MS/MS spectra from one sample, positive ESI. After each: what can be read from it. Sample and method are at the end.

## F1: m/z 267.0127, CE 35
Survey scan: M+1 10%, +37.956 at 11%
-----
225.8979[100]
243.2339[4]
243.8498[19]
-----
Likely inorganic or metal-containing ion. A better scan would help confirm this. Elutes at 10.2 min.

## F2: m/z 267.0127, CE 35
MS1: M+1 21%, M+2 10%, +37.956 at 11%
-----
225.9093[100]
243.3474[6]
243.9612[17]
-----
Likely inorganic or metal-containing ion. A better scan would help confirm this. Elutes at 10.0 min.

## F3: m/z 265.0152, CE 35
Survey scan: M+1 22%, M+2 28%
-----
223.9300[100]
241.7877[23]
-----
Likely inorganic or metal-containing ion. A better scan would help confirm this. Elutes at 10.3 min.

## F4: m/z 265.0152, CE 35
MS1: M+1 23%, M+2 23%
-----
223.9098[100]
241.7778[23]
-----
Likely inorganic or metal-containing ion. A better scan would help confirm this. Elutes at 10.0 min.

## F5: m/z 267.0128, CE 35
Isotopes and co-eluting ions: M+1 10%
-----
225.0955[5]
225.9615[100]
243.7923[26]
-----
Likely inorganic or metal-containing ion. A better scan would help confirm this. Elutes at 10.0 min.

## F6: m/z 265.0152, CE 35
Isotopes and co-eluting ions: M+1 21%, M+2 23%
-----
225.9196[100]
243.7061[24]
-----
Likely inorganic or metal-containing ion. A better scan would help confirm this. Elutes at 10.0 min.

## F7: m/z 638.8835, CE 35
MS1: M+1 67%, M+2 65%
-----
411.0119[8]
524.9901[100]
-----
Likely inorganic or metal-containing ion. A better scan would help confirm this. Elutes at 10.0 min.

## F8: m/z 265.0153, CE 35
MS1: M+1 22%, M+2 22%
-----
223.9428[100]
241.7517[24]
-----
Likely inorganic or metal-containing ion. Elutes at 10.1 min.

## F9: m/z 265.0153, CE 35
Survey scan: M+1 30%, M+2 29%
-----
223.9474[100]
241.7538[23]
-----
Likely inorganic or metal-containing ion. A better scan would help confirm this. Elutes at 10.2 min.

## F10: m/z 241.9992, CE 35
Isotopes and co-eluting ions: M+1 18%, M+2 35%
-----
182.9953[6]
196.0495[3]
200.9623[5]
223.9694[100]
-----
Likely inorganic or metal-containing ion. Elutes at 10.0 min.

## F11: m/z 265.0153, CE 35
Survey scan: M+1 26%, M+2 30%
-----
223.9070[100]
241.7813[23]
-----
Likely inorganic or metal-containing ion. A better scan would help confirm this. Elutes at 10.0 min.

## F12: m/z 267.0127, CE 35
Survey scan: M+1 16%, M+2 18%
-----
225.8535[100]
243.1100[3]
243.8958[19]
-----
Likely inorganic or metal-containing ion. A better scan would help confirm this. Elutes at 10.2 min.

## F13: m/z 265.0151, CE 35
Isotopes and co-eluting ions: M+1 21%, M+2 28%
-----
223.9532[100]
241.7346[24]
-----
Likely inorganic or metal-containing ion. A better scan would help confirm this. Elutes at 10.3 min.

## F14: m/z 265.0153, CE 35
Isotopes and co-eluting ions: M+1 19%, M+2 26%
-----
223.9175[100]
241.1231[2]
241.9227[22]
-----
Likely inorganic or metal-containing ion. A better scan would help confirm this. Elutes at 10.1 min.

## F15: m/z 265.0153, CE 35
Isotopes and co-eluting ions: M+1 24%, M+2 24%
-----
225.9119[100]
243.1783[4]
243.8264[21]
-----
Likely inorganic or metal-containing ion. A better scan would help confirm this. Elutes at 10.2 min.

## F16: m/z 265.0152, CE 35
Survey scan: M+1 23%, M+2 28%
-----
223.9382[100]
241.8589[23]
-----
Likely inorganic or metal-containing ion. A better scan would help confirm this. Elutes at 10.0 min.

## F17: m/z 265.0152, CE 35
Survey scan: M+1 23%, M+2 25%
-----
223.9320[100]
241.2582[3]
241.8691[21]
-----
Likely inorganic or metal-containing ion. A better scan would help confirm this. Elutes at 10.2 min.

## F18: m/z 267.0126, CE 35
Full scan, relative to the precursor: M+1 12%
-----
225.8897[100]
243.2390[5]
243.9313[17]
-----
Likely inorganic or metal-containing ion. Elutes at 10.3 min.

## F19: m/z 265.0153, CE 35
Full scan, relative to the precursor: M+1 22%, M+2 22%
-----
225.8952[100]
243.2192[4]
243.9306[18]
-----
Likely inorganic or metal-containing ion. A better scan would help confirm this. Elutes at 10.1 min.

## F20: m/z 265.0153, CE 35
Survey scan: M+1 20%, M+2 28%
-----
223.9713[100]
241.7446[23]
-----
Likely inorganic or metal-containing ion. A better scan would help confirm this. Elutes at 10.0 min.

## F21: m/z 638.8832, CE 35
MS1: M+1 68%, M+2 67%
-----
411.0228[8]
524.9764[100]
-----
Likely inorganic or metal-containing ion. A better scan would help confirm this. Elutes at 10.1 min.

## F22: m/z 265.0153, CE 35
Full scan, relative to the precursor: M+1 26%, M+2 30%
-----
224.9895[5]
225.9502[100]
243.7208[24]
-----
Likely inorganic or metal-containing ion. A better scan would help confirm this. Elutes at 10.0 min.

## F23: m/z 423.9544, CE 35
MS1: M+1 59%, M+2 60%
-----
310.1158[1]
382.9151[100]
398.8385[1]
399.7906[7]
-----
Likely inorganic or metal-containing ion. Elutes at 10.0 min.

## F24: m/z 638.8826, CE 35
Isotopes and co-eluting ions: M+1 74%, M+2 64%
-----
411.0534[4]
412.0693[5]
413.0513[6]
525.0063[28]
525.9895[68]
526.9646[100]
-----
Likely inorganic or metal-containing ion. A better scan would help confirm this. Elutes at 10.1 min.

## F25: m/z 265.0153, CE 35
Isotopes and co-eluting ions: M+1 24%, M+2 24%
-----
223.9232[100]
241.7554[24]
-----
Likely inorganic or metal-containing ion. A better scan would help confirm this. Elutes at 10.2 min.

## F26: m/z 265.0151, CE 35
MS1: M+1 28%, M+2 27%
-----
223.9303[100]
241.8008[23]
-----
Likely inorganic or metal-containing ion. A better scan would help confirm this. Elutes at 10.3 min.

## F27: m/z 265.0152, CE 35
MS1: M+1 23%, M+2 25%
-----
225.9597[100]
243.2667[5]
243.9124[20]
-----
Likely inorganic or metal-containing ion. A better scan would help confirm this. Elutes at 10.2 min.

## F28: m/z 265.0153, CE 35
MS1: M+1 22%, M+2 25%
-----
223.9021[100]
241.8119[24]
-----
Likely inorganic or metal-containing ion. Elutes at 10.1 min.

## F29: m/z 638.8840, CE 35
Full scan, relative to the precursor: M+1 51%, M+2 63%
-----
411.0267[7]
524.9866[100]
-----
Likely inorganic or metal-containing ion. A better scan would help confirm this. Elutes at 10.1 min.

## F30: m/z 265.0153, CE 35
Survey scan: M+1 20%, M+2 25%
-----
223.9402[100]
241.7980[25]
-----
Likely inorganic or metal-containing ion. A better scan would help confirm this. Elutes at 10.1 min.

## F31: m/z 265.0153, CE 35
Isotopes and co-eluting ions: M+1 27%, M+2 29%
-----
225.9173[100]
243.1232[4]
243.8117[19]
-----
Likely inorganic or metal-containing ion. A better scan would help confirm this. Elutes at 9.9 min.

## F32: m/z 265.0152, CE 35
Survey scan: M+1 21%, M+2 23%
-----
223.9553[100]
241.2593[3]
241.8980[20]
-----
Likely inorganic or metal-containing ion. A better scan would help confirm this. Elutes at 10.0 min.

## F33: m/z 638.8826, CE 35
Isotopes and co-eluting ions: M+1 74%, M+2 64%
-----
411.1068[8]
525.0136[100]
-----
Likely inorganic or metal-containing ion. A better scan would help confirm this. Elutes at 10.1 min.

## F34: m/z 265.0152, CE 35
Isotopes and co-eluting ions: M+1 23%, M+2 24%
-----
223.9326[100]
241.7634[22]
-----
Likely inorganic or metal-containing ion. A better scan would help confirm this. Elutes at 10.2 min.

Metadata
Listed for the study as a whole: Petroselinum crispum, blank sample
Mass spectrometer: LTQ-FT (Thermo Fisher Scientific)
Run details: treatment: cultivation shelf grown, 15N labeled; organism: Petroselinum crispum; tissue: root; cultivar: Paramount
Title: LC-MS analysis of parsley
